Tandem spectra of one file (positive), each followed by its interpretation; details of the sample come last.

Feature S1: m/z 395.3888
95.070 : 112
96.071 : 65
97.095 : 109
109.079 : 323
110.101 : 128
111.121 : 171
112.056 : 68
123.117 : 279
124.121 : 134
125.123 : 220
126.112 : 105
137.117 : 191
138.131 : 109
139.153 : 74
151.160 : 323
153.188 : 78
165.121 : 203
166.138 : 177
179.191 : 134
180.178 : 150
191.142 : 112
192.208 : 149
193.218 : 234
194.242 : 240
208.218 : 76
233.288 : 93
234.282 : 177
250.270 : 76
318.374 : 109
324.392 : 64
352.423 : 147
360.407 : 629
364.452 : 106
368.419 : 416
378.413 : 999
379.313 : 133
Composition C26H51O2+; not identified further. A better scan would help confirm this. Much of the strong signal is not assigned to this ion. Retention time: 1834 s.

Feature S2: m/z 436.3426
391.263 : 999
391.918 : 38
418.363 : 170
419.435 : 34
Ion formula probably C26H46NO4+. A better scan would help confirm this. Much of the strong signal is not assigned to this ion. Retention time: 1943 s.

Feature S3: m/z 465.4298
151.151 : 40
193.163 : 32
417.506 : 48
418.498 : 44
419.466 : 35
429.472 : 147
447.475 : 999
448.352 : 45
Composition C30H57O3+; not identified further. A better scan would help confirm this. Much of the strong signal is not assigned to this ion. Retention time: 1883 s.

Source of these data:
Sample origin: Homo sapiens
MS platform: LTQ Orbitrap Velos
Preparation in this study: MPLEx chloroform/methanol extraction of cells, lipid (organic) phase dried; LC-MS/MS lipidomics in positive mode on a C18 HSS T3 column, LTQ Orbitrap Velos.
Study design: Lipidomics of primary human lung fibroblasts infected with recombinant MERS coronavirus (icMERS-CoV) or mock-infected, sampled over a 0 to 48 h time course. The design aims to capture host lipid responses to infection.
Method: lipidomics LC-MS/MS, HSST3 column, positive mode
Time: 24 h
Material: primary lung fibroblasts
Treatment: mock infection (control)
Project: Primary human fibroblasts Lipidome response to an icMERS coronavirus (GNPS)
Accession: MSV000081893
